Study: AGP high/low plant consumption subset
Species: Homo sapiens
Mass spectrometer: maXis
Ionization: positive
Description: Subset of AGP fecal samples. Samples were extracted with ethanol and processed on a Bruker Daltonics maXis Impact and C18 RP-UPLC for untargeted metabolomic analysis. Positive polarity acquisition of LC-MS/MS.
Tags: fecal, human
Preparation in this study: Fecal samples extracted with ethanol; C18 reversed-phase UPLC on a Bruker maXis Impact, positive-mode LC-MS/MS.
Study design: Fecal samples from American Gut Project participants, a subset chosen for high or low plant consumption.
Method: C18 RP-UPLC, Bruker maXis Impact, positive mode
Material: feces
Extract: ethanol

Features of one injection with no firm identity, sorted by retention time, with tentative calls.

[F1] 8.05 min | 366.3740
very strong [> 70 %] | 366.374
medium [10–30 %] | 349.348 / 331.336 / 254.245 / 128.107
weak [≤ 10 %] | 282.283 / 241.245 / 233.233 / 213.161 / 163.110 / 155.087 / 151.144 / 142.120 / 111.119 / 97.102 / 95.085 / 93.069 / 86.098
Probably FA 24:1 amide, C24H47NO, as [M+H]+.

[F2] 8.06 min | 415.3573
very strong [> 70 %] | 151.076 [C9H11O2+]
strong [30–70 %] | 415.355 [C28H47O2+ precursor] / 177.092 [C11H13O2+]
medium [10–30 %] | 205.121 / 191.108 [C12H15O2+]
weak [≤ 10 %] | 413.384 / 192.112 / 163.077 [C10H11O2+] / 152.081 / 149.097 [C10H13O+] / 135.082 / 123.081 [C8H11O+] / 85.101 [C6H13+]
Tentative composition C28H47O2+. Class: Prenol lipids. Confidence 0.87.
Structure candidates for C28H46O2 [M+H]+, most likely first: CC(C)=CCCC(C)CCCC(C)CCCC1(C)CCc2cc(O)c(C)c(C)c2O1 (0.25); CC(C)=CCCC(C)CCCC(C)CCCC1(C)CCc2c(C)c(O)cc(C)c2O1 (0.13); not listed (0.62)

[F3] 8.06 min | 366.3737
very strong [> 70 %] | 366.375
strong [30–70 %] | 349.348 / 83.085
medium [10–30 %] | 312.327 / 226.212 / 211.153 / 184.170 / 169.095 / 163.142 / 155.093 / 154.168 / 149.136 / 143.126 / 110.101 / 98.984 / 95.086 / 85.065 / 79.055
Tentative composition C24H48NO+.

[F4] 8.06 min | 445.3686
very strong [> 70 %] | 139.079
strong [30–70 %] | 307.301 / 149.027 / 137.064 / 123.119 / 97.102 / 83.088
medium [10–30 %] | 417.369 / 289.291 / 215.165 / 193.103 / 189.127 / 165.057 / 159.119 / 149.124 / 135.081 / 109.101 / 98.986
Tentative composition C29H49O3+. This scan alone may not settle the call. Much of the strong signal is not assigned to this ion.

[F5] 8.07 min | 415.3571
very strong [> 70 %] | 151.075 [C9H11O2+]
medium [10–30 %] | 415.359 [C28H47O2+ precursor] / 205.124 [C13H17O2+] / 191.108 [C12H15O2+] / 177.090
weak [≤ 10 %] | 219.137 / 165.089 / 152.080 / 149.095 / 95.086 [C7H11+] / 83.087
Ion formula C28H47O2+; adduct and structure open. This scan alone may not settle the call. Confidence 0.97.
Structure candidates for C28H46O2 [M+H]+, most likely first: CC(C)=CCCC(C)CCCC(C)CCCC1(C)CCc2cc(O)c(C)c(C)c2O1 (0.14); CC(C)=CCCC(C)CCCC(C)CCCC1(C)CCc2c(C)c(O)cc(C)c2O1 (0.06); not listed (0.80)

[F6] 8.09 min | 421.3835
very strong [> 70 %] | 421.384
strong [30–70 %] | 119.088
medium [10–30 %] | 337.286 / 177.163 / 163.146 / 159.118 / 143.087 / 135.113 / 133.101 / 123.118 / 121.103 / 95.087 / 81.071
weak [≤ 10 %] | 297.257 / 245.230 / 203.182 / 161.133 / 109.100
By mass alone: 161.133 C12H17+, 143.087 C11H11+, 135.113 C5H15N2O2+, 133.101 C10H13+, 81.071 C6H9+. Formula: undetermined. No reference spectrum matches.

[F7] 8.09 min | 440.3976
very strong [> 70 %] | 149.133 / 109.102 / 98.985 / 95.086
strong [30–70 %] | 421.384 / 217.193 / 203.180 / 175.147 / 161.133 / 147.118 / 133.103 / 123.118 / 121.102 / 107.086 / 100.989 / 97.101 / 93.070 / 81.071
By mass alone: 161.133 C12H17+, 149.133 C11H17+, 147.118 C11H15+, 123.118 C9H15+, 121.102 C9H13+, 107.086 C8H11+, 95.086 C7H11+, 93.070 C7H9+. Formula: undetermined. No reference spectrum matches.

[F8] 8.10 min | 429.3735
very strong [> 70 %] | 429.374 [C29H49O2+ precursor]
strong [30–70 %] | 165.091 [C10H13O2+]
weak [≤ 10 %] | 331.261 / 289.215 / 233.153 / 219.142 / 205.121 / 203.106 / 201.128 [C14H17O+] / 191.106 / 179.106 / 177.091 [C11H13O2+] / 166.095 / 163.114 / 151.075 / 149.096 [C10H13O+] / 137.093 / 97.102 [C7H13+]
Ion formula C29H49O2+; adduct and structure open. Class: Prenol lipids. This scan alone may not settle the call. Confidence 0.94.
Structure candidates for C29H48O2 [M+H]+, most likely first: C=C(C)CCCC(C)CCCC(C)CCCC1(C)CCc2c(C)c(O)c(C)c(C)c2O1 (0.30); C=C(C)C(CCC(C)CCCC(C)C)CCC1(C)CCc2c(C)c(O)c(C)c(C)c2O1 (0.03); not listed (0.67)

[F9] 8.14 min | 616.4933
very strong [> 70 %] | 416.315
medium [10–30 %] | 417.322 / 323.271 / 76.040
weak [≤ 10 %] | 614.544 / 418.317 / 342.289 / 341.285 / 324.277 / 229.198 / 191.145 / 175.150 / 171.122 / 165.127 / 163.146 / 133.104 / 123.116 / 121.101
Ion C38H66NO5+, likely [M+H]+ of C38H65NO5; structure open.

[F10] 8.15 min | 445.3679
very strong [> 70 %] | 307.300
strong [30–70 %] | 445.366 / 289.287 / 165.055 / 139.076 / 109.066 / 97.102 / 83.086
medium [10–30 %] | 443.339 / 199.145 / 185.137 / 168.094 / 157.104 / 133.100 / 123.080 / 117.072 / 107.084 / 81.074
Tentative composition C29H49O3+.

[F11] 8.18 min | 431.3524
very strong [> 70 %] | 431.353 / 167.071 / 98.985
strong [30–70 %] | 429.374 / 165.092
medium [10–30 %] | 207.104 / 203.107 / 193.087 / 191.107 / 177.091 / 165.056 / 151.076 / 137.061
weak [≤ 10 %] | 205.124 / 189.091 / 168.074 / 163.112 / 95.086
By mass alone: 165.092 C10H13O2+, 151.076 C9H11O2+, 137.061 C8H9O2+, 95.086 C7H11+. Formula: undetermined. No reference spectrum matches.

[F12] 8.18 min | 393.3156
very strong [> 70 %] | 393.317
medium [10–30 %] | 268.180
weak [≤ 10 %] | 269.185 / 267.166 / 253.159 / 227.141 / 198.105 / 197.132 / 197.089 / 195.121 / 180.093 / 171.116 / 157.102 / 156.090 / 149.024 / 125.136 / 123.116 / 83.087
Tentative composition C28H41O+. This spectrum alone may not be enough to confirm it.

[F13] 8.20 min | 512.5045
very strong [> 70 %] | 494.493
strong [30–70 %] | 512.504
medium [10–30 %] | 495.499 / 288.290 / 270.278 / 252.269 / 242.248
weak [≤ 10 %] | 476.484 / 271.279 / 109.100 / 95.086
Ion formula C32H66NO3+; adduct and structure open.

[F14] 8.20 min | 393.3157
very strong [> 70 %] | 393.316 [C28H41O+ precursor]
strong [30–70 %] | 268.182 [C19H24O+•]
weak [≤ 10 %] | 269.187 / 253.154 / 249.159 / 224.160 / 223.114 / 209.133 [C16H17+] / 197.132 / 185.096 [C13H13O+] / 184.126 [C14H16+•] / 173.095 / 171.119 [C13H15+] / 171.081 [C12H11O+] / 167.088 / 155.063 / 128.063 [C10H8+•] / 109.102 [C8H13+]
Tentative composition C28H41O+. Confidence 0.56.
Structure candidates for C28H40O [M+H]+, most likely first: Ergosta-4,6,8(14),22-tetraen-3-one, CC(C)C(C)C=CC(C)C1CCC2=C3C=CC4=CC(=O)CCC4(C)C3CCC21C (0.33); ergosta-4,6,8,22-tetraen-3-one, CC(C)C(C)C=CC(C)C1CCC2C3=C(CCC21C)C1(C)CCC(=O)C=C1C=C3 (0.04); not listed (0.63)

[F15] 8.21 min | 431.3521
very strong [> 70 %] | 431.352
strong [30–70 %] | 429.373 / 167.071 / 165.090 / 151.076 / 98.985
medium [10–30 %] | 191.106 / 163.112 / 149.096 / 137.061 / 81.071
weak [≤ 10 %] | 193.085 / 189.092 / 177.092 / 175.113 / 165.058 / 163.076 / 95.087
By mass alone: 167.071 C9H11O3+, 163.112 C11H15O+, 81.071 C6H9+. Formula: undetermined. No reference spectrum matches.

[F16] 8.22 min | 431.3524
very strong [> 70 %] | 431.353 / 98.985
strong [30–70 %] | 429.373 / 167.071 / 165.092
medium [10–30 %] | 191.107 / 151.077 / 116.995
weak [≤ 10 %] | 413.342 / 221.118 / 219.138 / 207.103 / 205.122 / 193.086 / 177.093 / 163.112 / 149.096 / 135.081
By mass alone: 167.071 C9H11O3+, 165.092 C10H13O2+, 135.081 C9H11O+. Formula: undetermined. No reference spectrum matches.

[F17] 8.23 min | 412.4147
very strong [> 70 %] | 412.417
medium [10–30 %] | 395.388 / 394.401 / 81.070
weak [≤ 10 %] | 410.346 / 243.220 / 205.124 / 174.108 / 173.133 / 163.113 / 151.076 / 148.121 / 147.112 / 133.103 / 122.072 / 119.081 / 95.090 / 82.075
Tentative composition C26H54NO2+.

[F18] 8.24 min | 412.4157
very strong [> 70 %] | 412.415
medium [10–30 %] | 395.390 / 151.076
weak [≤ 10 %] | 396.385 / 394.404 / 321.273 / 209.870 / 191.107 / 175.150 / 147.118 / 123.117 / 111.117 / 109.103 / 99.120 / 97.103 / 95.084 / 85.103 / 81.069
[M+H]+ of C26H53NO2; a weak lead is NAE 24:0, CCCCCCCCCCCCCCCCCCCCCCCC(=O)NCCO or something close to it.

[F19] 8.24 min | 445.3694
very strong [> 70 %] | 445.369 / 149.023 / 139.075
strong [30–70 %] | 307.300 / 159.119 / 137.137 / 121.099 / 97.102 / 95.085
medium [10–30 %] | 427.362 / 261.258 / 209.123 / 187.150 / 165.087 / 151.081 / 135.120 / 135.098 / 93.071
Tentative composition C29H49O3+. This scan alone may not settle the call.

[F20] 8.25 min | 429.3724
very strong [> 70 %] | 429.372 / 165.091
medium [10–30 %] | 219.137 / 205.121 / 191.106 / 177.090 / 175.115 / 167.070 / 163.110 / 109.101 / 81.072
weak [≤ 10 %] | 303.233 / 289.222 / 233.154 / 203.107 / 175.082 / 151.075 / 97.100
Tentative composition C29H49O2+.

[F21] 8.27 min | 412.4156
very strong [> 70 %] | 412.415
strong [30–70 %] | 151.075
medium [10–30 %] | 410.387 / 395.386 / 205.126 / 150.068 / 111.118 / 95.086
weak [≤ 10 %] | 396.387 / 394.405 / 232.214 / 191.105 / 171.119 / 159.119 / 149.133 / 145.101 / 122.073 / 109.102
Tentative composition C26H54NO2+.

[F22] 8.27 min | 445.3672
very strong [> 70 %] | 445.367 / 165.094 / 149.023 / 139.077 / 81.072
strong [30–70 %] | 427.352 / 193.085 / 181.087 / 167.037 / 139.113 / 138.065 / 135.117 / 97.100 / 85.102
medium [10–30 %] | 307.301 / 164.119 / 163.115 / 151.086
By mass alone: 164.119 C9H14N3+, 139.113 C9H15O+, 135.117 C10H15+. Formula: undetermined. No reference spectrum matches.

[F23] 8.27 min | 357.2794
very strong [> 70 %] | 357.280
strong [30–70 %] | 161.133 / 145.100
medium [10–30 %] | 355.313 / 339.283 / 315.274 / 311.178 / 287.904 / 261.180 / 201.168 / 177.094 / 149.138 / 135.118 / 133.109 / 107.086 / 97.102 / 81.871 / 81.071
Tentative composition C24H37O2+. Much of the strong signal is not assigned to this ion.

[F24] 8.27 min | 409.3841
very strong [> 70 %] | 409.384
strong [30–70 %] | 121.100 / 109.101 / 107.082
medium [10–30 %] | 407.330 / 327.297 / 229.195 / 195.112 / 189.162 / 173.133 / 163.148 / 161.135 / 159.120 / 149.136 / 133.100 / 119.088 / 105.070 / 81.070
Tentative composition C30H49+.

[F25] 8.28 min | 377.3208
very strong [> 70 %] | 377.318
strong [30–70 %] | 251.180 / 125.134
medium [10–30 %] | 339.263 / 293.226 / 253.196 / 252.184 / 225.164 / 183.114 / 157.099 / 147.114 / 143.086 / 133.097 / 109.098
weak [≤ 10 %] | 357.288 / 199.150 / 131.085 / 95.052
By mass alone: 143.086 C11H11+. Formula: undetermined. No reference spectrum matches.
